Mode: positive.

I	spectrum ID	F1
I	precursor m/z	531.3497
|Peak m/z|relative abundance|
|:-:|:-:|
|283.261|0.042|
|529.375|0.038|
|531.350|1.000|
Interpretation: Tentatively CCCCCCCCCCCCOCCOCCOCCOCCOCCOCCOCC(=O)O or a related isomer (C26H52O9, [M+Na]+). Likely class: Carboxylic acids and derivatives. This scan alone may not settle the call. RT 515 s.
Peak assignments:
- m/z 531.350 precursor
- m/z 283.261 C18H35O2+
Structure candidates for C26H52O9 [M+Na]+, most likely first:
- CCCCCCCCCCCCOCCOCCOCCOCCOCCOCCOCC(=O)O, p=65%
- something else, p=35%

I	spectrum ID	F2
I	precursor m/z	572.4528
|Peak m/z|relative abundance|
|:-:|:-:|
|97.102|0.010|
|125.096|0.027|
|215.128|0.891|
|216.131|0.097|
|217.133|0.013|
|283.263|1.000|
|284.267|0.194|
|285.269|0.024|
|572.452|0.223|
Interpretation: Tentative composition C32H62NO7+. RT 517 s.
Peak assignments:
- m/z 572.452 precursor
- m/z 283.263 C18H35O2+
- m/z 215.128 C11H19O4+
Structure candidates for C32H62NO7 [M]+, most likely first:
- CCCCCCCCCCCCCCCC(=O)OCC[N+](C)(CCO)CCOC(=O)CCCCCCCC(=O)O (in silico), p=14%
- something else, p=86%

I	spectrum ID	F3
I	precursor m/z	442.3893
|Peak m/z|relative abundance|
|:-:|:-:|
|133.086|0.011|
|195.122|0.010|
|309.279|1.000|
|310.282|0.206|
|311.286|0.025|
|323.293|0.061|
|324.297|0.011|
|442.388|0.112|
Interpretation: Tentative composition C26H52NO4+. This scan alone may not settle the call. RT 518 s.
Peak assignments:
- m/z 442.388 precursor
- m/z 323.293 C21H39O2+ (C5H13NO2 lost)
- m/z 309.279 C20H37O2+ (C6H15NO2 lost)

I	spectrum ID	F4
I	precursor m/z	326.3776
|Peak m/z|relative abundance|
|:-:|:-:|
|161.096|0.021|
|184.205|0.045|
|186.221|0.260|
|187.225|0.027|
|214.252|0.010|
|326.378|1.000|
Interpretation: Tentatively Didecyl-dimethylammonium, CCCCCCCCCC[N+](C)(C)CCCCCCCCCC or a related isomer (C22H48N, [M]+). Likely class: Organonitrogen compounds. RT 518 s.
Peak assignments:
- m/z 326.378 precursor
- m/z 186.221 C12H28N+ (C10H20 lost)
- m/z 184.205 C12H26N+ (C10H22 lost)
Structure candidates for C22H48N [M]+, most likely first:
- Didecyl-dimethylammonium, CCCCCCCCCC[N+](C)(C)CCCCCCCCCC, p=32%
- something else, p=68%

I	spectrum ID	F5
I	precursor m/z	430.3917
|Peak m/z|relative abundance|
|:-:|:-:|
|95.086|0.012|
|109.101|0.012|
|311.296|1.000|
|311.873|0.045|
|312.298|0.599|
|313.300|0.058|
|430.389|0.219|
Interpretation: Tentatively bis(2-hydroxyethyl)-methyl-(2-octadecanoyloxyethyl)azanium, CCCCCCCCCCCCCCCCCC(=O)OCC[N+](C)(CCO)CCO or a related isomer (C25H52NO4, [M]+). RT 523 s.
Peak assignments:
- m/z 430.389 precursor
- m/z 311.296 C20H39O2+ (C5H13NO2 lost)
Structure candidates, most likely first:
- bis(2-hydroxyethyl)-methyl-(2-octadecanoyloxyethyl)azanium, CCCCCCCCCCCCCCCCCC(=O)OCC[N+](C)(CCO)CCO as [M]+, p=62%
- 2-(2-prop-2-enoxyethoxy)ethyl octadecanoate, C=CCOCCOCCOC(=O)CCCCCCCCCCCCCCCCC as [M+NH4]+, p=4%
- 2-[2-[2-(methylamino)ethoxy]ethoxy]ethyl octadecanoate, CCCCCCCCCCCCCCCCCC(=O)OCCOCCOCCNC as [M+H]+, p=3%
- something else, p=31%

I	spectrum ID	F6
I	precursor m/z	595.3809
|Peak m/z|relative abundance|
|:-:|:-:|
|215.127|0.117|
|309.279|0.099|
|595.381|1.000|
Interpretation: Tentative composition C33H55O9+. This scan alone may not settle the call. RT 524 s.
Peak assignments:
- m/z 595.381 precursor
- m/z 309.279 C20H37O2+
- m/z 215.127 C11H19O4+
Structure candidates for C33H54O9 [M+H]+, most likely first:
- CC(C)CCC(O)C(C)C1C(OC2OC(CO)C(O)C(O)C2O)CC2C3CC=C4CC(O)CCC4(C)C3CC(=O)C21C, p=16%
- something else, p=84%

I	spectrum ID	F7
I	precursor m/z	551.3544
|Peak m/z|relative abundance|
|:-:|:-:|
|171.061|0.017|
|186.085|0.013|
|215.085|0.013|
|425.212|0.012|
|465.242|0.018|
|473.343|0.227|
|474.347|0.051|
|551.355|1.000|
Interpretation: Tentative composition C29H52NaO8+. RT 524 s.

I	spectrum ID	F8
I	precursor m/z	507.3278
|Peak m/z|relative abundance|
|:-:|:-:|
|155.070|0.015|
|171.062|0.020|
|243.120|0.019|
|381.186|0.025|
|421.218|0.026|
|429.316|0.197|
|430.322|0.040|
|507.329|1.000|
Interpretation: Tentative composition C29H47O7+. This scan alone may not settle the call. RT 525 s.

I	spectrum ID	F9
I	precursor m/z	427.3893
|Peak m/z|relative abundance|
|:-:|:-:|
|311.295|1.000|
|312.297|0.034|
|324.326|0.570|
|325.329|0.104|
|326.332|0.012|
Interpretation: Tentatively carboxymethyl-dimethyl-[3-(octadecanoylamino)propyl]azanium, CCCCCCCCCCCCCCCCCC(=O)NCCC[N+](C)(C)CC(=O)[O-] or a related isomer (C25H50N2O3, [M+H]+). RT 525 s.
Peak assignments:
- m/z 324.326 C21H42NO+ (C4H9NO2 lost)
- m/z 311.295 C20H39O2+ (C5H12N2O lost)
Structure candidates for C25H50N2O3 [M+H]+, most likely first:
- carboxymethyl-dimethyl-[3-(octadecanoylamino)propyl]azanium, CCCCCCCCCCCCCCCCCC(=O)NCCC[N+](C)(C)CC(=O)[O-], p=53%
- something else, p=47%

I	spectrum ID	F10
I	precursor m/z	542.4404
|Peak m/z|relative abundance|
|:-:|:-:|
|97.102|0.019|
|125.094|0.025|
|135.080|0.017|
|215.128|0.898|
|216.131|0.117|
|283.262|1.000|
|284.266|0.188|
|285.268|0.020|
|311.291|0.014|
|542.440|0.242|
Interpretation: Tentative composition C31H60NO6+. RT 526 s.
Peak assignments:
- m/z 542.440 precursor
- m/z 283.262 C18H35O2+
- m/z 215.128 C11H19O4+
Structure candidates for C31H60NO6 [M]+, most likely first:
- CCCCCCCCCCCCCCCC(=O)OCC[N+](C)(C)CCOC(=O)CCCCCCCC(=O)O (in silico), p=15%
- something else, p=85%

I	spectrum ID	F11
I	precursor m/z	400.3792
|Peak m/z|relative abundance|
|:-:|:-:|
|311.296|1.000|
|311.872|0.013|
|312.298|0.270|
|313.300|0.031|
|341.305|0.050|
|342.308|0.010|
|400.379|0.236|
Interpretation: Tentatively 2-hydroxyethyl-dimethyl-(2-octadecanoyloxyethyl)azanium, CCCCCCCCCCCCCCCCCC(=O)OCC[N+](C)(C)CCO or a related isomer (C24H50NO3, [M]+). RT 531 s.
Peak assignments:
- m/z 400.379 precursor
- m/z 341.305 C21H41O3+ (C3H9N lost)
- m/z 311.296 C20H39O2+ (C4H11NO lost)
Structure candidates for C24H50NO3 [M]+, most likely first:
- 2-hydroxyethyl-dimethyl-(2-octadecanoyloxyethyl)azanium, CCCCCCCCCCCCCCCCCC(=O)OCC[N+](C)(C)CCO, p=59%
- something else, p=41%

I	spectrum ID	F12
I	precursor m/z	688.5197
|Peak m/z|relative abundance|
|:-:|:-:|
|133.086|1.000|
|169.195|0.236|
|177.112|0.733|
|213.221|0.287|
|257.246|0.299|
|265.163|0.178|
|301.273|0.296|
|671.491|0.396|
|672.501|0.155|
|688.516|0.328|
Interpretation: Tentatively CCCCCCCCCCCCOCCOCCOCCOCCOCCOCCOCCOCCOCCOCCOCCO or a related isomer (C34H70O12, [M+NH4]+). Likely class: Organooxygen compounds. RT 532 s.
Peak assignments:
- m/z 688.516 precursor
- m/z 671.491 C34H71O12+ (NH3 lost)
- m/z 301.273 C18H37O3+
- m/z 265.163 C12H25O6+
- m/z 257.246 C16H33O2+
- m/z 213.221 C14H29O+
- m/z 177.112 C8H17O4+
- m/z 169.195 C12H25+
- m/z 133.086 C6H13O3+
Structure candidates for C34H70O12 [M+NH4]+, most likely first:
- CCCCCCCCCCCCOCCOCCOCCOCCOCCOCCOCCOCCOCCOCCOCCO, p=61%
- something else, p=39%

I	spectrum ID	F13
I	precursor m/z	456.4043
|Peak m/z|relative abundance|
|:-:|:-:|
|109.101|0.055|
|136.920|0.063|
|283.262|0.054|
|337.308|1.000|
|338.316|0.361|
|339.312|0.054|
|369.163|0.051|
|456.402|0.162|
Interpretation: Tentative formulas, best first: C27H54NO4+ (score 0.65, explains 83%). If C27H54NO4+: fragment formulas: 337.308 C22H41O2+, 283.262 C18H35O2+, 109.101 C8H13+. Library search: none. RT 532 s.

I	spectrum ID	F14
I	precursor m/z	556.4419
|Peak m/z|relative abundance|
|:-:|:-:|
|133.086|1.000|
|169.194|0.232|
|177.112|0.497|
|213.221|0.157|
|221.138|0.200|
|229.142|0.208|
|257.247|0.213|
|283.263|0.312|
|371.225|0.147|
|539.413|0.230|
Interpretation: Tentatively Octaethylene glycol monododecyl ether, CCCCCCCCCCCCOCCOCCOCCOCCOCCOCCOCCOCCO or a related isomer (C28H58O9, [M+NH4]+). Likely class: Organooxygen compounds. RT 536 s.
Peak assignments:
- m/z 539.413 C28H59O9+ (NH3 lost)
- m/z 371.225 C16H35O9+ (C12H27N lost)
- m/z 283.263 C18H35O2+
- m/z 257.247 C16H33O2+
- m/z 229.142 C12H21O4+
- m/z 221.138 C10H21O5+
- m/z 213.221 C14H29O+
- m/z 177.112 C8H17O4+
- m/z 169.194 C12H25+
- m/z 133.086 C6H13O3+
Structure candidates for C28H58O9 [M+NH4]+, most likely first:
- Octaethylene glycol monododecyl ether, CCCCCCCCCCCCOCCOCCOCCOCCOCCOCCOCCOCCO, p=58%
- something else, p=42%

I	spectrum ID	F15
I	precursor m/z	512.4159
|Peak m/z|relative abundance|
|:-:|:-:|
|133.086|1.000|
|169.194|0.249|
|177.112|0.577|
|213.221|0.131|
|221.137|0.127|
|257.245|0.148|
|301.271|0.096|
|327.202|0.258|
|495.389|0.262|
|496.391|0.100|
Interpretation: Tentatively Dodecylheptaglycol, CCCCCCCCCCCCOCCOCCOCCOCCOCCOCCOCCO or a related isomer (C26H54O8, [M+NH4]+). RT 538 s.
Peak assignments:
- m/z 495.389 C26H55O8+ (NH3 lost)
- m/z 327.202 C14H31O8+ (C12H27N lost)
- m/z 257.245 C16H33O2+
- m/z 221.137 C10H21O5+
- m/z 213.221 C14H29O+
- m/z 177.112 C8H17O4+
- m/z 169.194 C12H25+
- m/z 133.086 C6H13O3+
Structure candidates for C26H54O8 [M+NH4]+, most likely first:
- Dodecylheptaglycol, CCCCCCCCCCCCOCCOCCOCCOCCOCCOCCOCCO, p=64%
- something else, p=36%

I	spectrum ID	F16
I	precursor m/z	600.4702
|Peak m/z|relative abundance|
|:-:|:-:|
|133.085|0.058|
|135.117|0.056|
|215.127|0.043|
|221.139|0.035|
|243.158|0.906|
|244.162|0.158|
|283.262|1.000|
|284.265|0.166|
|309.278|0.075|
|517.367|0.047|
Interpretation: [M+NH4]+ of C30H62O10; probably Polidocanol, CCCCCCCCCCCCOCCOCCOCCOCCOCCOCCOCCOCCOCCO or a near isomer. This scan alone may not settle the call. RT 538 s.
Peak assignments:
- m/z 309.278 C20H37O2+
- m/z 283.262 C18H35O2+
- m/z 243.158 C13H23O4+
- m/z 215.127 C11H19O4+
- m/z 135.117 C10H15+
- m/z 133.085 C6H13O3+
Structure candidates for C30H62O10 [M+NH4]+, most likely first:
- Polidocanol, CCCCCCCCCCCCOCCOCCOCCOCCOCCOCCOCCOCCOCCO, p=47%
- something else, p=53%

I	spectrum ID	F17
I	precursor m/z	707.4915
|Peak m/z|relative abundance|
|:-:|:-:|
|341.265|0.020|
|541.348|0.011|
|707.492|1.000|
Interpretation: Likely formula C35H72O12 ([M+Na]+, ion C35H72NaO12+). Another ion of the same compound would help confirm this. RT 545 s.

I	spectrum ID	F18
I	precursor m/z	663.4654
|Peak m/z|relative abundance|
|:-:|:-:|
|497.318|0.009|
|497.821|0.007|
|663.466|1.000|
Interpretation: Tentative composition C33H68NaO11+. Another ion of the same compound would help confirm this. RT 548 s.

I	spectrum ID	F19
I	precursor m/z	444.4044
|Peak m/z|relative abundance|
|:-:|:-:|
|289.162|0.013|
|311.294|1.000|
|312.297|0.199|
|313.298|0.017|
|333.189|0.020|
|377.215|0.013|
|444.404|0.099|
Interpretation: Tentative composition C26H54NO4+. RT 551 s.
Peak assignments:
- m/z 444.404 precursor
- m/z 311.294 C20H39O2+ (C6H15NO2 lost)
Structure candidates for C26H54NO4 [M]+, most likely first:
- CCCCCCCCCCCCCCCCCC(=O)OCC[N+](C)(C)CCOCCO (in silico), p=11%
- something else, p=89%

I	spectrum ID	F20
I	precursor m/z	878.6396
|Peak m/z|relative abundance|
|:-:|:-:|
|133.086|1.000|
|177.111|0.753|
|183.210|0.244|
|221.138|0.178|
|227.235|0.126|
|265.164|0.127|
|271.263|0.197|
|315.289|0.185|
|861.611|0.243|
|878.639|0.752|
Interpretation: Likely formula C43H88O16 ([M+NH4]+, ion C43H92NO16+). RT 552 s.
Peak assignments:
- m/z 878.639 precursor
- m/z 861.611 C43H89O16+ (NH3 lost)
- m/z 315.289 C19H39O3+
- m/z 271.263 C17H35O2+
- m/z 265.164 C12H25O6+
- m/z 227.235 C15H31O+
- m/z 221.138 C10H21O5+
- m/z 183.210 C13H27+
- m/z 177.111 C8H17O4+
- m/z 133.086 C6H13O3+
Structure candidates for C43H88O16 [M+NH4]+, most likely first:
- CCCCCCCCCCCCCOCCOCCOCCOCCOCCOCCOCCOCCOCCOCCOCCOCCOCCOCCOCCO, p=42%
- CC(C)CCCCCCCCCCOCCOCCOCCOCCOCCOCCOCCOCCOCCOCCOCCOCCOCCOCCOCCO, p=7%
- something else, p=51%

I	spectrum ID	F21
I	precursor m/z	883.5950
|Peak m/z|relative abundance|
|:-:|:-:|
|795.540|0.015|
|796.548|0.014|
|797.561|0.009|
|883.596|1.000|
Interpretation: Tentative composition C43H88NaO16+. Another ion of the same compound would help confirm this. RT 554 s.
Peak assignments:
- m/z 883.596 precursor
- m/z 797.561 C41H81O14+ (C2H7NaO2 lost)

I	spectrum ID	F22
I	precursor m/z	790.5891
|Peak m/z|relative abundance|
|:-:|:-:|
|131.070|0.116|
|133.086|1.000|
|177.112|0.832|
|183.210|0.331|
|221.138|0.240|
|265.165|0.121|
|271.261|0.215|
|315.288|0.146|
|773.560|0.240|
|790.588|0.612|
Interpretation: Tentative composition C39H84NO14+. RT 555 s.
Peak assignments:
- m/z 790.588 precursor
- m/z 773.560 C39H81O14+ (NH3 lost)
- m/z 315.288 C19H39O3+
- m/z 271.261 C17H35O2+
- m/z 265.165 C12H25O6+
- m/z 221.138 C10H21O5+
- m/z 183.210 C13H27+
- m/z 177.112 C8H17O4+
- m/z 133.086 C6H13O3+
- m/z 131.070 C6H11O3+
Structure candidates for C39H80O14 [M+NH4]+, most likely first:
- CCCCCCCCCCCCCOCCOCCOCCOCCOCCOCCOCCOCCOCCOCCOCCOCCOCCO, p=22%
- CC(C)CCCCCCCCCCOCCOCCOCCOCCOCCOCCOCCOCCOCCOCCOCCOCCOCCO, p=4%
- something else, p=74%

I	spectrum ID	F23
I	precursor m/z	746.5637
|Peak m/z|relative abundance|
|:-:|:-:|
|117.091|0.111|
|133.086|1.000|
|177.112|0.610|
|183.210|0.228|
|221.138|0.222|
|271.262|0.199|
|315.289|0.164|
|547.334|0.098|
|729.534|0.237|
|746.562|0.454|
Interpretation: Tentative composition C37H80NO13+. RT 557 s.
Peak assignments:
- m/z 746.562 precursor
- m/z 729.534 C37H77O13+ (NH3 lost)
- m/z 547.334 C24H51O13+ (C13H29N lost)
- m/z 315.289 C19H39O3+
- m/z 271.262 C17H35O2+
- m/z 221.138 C10H21O5+
- m/z 183.210 C13H27+
- m/z 177.112 C8H17O4+
- m/z 133.086 C6H13O3+
- m/z 117.091 C6H13O2+
Structure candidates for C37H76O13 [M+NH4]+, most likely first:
- CCCCCCCCCCCCCOCCOCCOCCOCCOCCOCCOCCOCCOCCOCCOCCOCCO, p=28%
- CC(C)CCCCCCCCCCOCCOCCOCCOCCOCCOCCOCCOCCOCCOCCOCCOCCO, p=4%
- CCCCCCC(CCCCC)COCCOCCOCCOCCOCCOCCOCCOCCOCCOCCOCCOCCO, p=3%
- something else, p=65%

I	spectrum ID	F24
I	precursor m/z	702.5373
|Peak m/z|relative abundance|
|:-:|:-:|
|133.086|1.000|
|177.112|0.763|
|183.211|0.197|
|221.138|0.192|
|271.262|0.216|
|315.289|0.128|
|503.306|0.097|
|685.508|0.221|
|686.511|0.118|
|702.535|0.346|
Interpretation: Likely formula C35H72O12 ([M+NH4]+, ion C35H76NO12+). Likely class: Organooxygen compounds. RT 558 s.
Peak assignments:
- m/z 702.535 precursor
- m/z 686.511 C34H72NO12+ (CH4 lost)
- m/z 685.508 C35H73O12+ (NH3 lost)
- m/z 503.306 C22H47O12+ (C13H29N lost)
- m/z 315.289 C19H39O3+
- m/z 271.262 C17H35O2+
- m/z 221.138 C10H21O5+
- m/z 183.211 C13H27+
- m/z 177.112 C8H17O4+
- m/z 133.086 C6H13O3+
Structure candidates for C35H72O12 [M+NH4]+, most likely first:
- CCCCCCCCCCCCCOCCOCCOCCOCCOCCOCCOCCOCCOCCOCCOCCO, p=32%
- CC(C)CCCCCCCCCCOCCOCCOCCOCCOCCOCCOCCOCCOCCOCCOCCO, p=4%
- something else, p=64%

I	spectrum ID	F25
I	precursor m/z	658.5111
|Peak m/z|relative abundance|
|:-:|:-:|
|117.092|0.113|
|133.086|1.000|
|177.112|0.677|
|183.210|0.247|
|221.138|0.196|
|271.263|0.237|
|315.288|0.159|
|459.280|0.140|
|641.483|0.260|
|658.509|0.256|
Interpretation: Tentatively C13-Alcohol-10-ethoxylate, CCCCCCCCCCCCCOCCOCCOCCOCCOCCOCCOCCOCCOCCOCCO or a related isomer (C33H68O11, [M+NH4]+). Likely class: Organooxygen compounds. RT 560 s.
Peak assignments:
- m/z 658.509 precursor
- m/z 641.483 C33H69O11+ (NH3 lost)
- m/z 459.280 C20H43O11+ (C13H29N lost)
- m/z 315.288 C19H39O3+
- m/z 271.263 C17H35O2+
- m/z 221.138 C10H21O5+
- m/z 183.210 C13H27+
- m/z 177.112 C8H17O4+
- m/z 133.086 C6H13O3+
- m/z 117.092 C6H13O2+
Structure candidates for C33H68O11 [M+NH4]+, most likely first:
- C13-Alcohol-10-ethoxylate, CCCCCCCCCCCCCOCCOCCOCCOCCOCCOCCOCCOCCOCCOCCO, p=41%
- CC(C)CCCCCCCCCCOCCOCCOCCOCCOCCOCCOCCOCCOCCOCCO, p=4%
- something else, p=55%

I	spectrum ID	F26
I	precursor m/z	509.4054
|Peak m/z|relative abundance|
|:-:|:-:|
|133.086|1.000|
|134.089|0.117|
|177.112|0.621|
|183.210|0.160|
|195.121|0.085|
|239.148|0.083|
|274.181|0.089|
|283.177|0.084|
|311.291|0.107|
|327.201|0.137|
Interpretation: Likely formula C27H56O8 ([M+H]+, ion C27H57O8+). Likely class: Organooxygen compounds. RT 566 s.
Peak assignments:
- m/z 327.201 C14H31O8+ (C13H26 lost)
- m/z 283.177 C12H27O7+
- m/z 239.148 C10H23O6+
- m/z 195.121 C8H19O5+
- m/z 183.210 C13H27+
Structure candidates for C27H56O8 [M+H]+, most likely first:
- CCCCCCCCCCCCCOCCOCCOCCOCCOCCOCCOCCO, p=10%
- CC(C)CCCCCCCCCCOCCOCCOCCOCCOCCOCCOCCO, p=3%
- something else, p=87%

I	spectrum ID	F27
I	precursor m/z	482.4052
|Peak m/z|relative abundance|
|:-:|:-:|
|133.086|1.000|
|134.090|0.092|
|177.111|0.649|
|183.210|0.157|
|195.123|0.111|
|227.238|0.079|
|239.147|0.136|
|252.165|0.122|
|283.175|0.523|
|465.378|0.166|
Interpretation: Likely formula C25H52O7 ([M+NH4]+, ion C25H56NO7+). RT 568 s.
Peak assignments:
- m/z 465.378 C25H53O7+ (NH3 lost)
- m/z 283.175 C12H27O7+ (C13H29N lost)
- m/z 239.147 C10H23O6+
- m/z 227.238 C15H31O+
- m/z 195.123 C8H19O5+
- m/z 183.210 C13H27+
Structure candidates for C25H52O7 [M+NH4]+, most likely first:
- CCCCCCCCCCCCCOCCOCCOCCOCCOCCOCCO, p=24%
- CCCCCCCCCCCC(C)OCCOCCOCCOCCOCCOCCO (in silico), p=8%
- something else, p=68%

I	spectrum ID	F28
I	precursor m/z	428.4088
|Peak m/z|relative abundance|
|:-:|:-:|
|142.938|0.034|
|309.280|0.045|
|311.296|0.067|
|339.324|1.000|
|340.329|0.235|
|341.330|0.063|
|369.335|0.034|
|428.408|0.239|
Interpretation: Likely formula C26H54NO3 ([M]+, ion C26H54NO3+). RT 576 s.
Peak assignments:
- m/z 428.408 precursor
- m/z 339.324 C22H43O2+ (C4H11NO lost)
- m/z 311.296 C20H39O2+ (C6H15NO lost)
Structure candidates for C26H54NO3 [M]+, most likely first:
- CCCCCCCCCCCCCCCCCCCC(=O)OCC[N+](C)(C)CCO (in silico), p=17%
- something else, p=83%

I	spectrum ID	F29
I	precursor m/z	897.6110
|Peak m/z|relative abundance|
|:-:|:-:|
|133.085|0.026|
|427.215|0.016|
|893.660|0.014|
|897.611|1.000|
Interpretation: Likely formula C44H90O16 ([M+Na]+, ion C44H90NaO16+). Likely class: Organooxygen compounds. Another ion of the same compound would help confirm this. RT 577 s.
Peak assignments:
- m/z 897.611 precursor
- m/z 133.085 C6H13O3+

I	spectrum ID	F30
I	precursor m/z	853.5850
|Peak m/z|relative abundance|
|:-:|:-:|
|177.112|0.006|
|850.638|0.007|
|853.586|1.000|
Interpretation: Composition C42H86NaO15+; not identified further. Another ion of the same compound would help confirm this. RT 579 s.

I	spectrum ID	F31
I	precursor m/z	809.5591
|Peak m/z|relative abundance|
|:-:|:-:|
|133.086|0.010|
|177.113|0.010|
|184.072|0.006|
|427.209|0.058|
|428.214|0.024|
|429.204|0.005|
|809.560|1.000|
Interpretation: Likely formula C40H82O14 ([M+Na]+, ion C40H82NaO14+). Another ion of the same compound would help confirm this. RT 580 s.
Peak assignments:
- m/z 809.560 precursor
- m/z 177.113 C8H17O4+
- m/z 133.086 C6H13O3+

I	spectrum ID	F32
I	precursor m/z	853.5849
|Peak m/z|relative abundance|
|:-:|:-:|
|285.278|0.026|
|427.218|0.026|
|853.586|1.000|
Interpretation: Likely formula C42H86O15 ([M+Na]+, ion C42H86NaO15+). Another ion of the same compound would help confirm this. RT 580 s.
Peak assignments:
- m/z 853.586 precursor
- m/z 427.218 C18H35O11+
- m/z 285.278 C18H37O2+

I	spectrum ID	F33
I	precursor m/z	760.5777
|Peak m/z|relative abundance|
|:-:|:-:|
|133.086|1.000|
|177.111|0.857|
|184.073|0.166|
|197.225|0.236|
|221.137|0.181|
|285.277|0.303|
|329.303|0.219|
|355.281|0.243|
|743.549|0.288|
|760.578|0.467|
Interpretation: Tentatively CCCCCCCCCCCCCCOCCOCCOCCOCCOCCOCCOCCOCCOCCOCCOCCOCCO or a related isomer (C38H78O13, [M+NH4]+). Likely class: Organooxygen compounds. RT 582 s.
Peak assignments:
- m/z 760.578 precursor
- m/z 743.549 C38H79O13+ (NH3 lost)
- m/z 355.281 C21H39O4+
- m/z 329.303 C20H41O3+
- m/z 285.277 C18H37O2+
- m/z 221.137 C10H21O5+
- m/z 197.225 C14H29+
- m/z 177.111 C8H17O4+
- m/z 133.086 C6H13O3+
Structure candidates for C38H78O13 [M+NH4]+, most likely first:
- CCCCCCCCCCCCCCOCCOCCOCCOCCOCCOCCOCCOCCOCCOCCOCCOCCO, p=38%
- something else, p=62%

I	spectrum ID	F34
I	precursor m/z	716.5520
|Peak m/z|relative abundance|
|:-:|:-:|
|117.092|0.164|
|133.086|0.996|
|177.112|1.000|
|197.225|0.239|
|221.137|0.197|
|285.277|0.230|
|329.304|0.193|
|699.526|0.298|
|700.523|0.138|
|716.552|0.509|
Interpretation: Likely formula C36H74O12 ([M+NH4]+, ion C36H78NO12+). Likely class: Organooxygen compounds. RT 585 s.
Peak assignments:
- m/z 716.552 precursor
- m/z 700.523 C35H74NO12+ (CH4 lost)
- m/z 699.526 C36H75O12+ (NH3 lost)
- m/z 329.304 C20H41O3+
- m/z 285.277 C18H37O2+
- m/z 221.137 C10H21O5+
- m/z 197.225 C14H29+
- m/z 177.112 C8H17O4+
- m/z 133.086 C6H13O3+
- m/z 117.092 C6H13O2+
Structure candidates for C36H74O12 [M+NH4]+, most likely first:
- CCCCCCCCCCCCCCOCCOCCOCCOCCOCCOCCOCCOCCOCCOCCOCCO, p=43%
- something else, p=57%

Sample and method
Species named by the depositors: Homo sapiens
Acquired on: maXis
This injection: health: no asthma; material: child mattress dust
Project: Mattress Dust
Accession: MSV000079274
